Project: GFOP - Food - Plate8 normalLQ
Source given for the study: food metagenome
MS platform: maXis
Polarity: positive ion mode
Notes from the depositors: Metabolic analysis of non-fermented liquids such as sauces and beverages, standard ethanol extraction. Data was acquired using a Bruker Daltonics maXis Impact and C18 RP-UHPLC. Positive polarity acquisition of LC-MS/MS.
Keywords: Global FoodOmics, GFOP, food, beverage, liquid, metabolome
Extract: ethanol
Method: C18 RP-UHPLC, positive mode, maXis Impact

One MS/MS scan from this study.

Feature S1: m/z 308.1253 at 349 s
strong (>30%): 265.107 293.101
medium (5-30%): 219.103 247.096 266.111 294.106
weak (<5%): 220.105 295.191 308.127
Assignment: Best ion formula, uncertain: C17H19NNaO3+.
Annotated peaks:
  219.103: C13H15O3+
  308.127: C17H19NNaO3+ (precursor)
Structure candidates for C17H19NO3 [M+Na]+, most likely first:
  Norcodeine, COc1ccc2c3c1OC1C(O)C=CC4C(C2)NCCC341, p=0.21
  Galanthaminone, COc1ccc2c3c1OC1CC(=O)C=CC31CCN(C)C2, p=0.07
  other, p=0.72
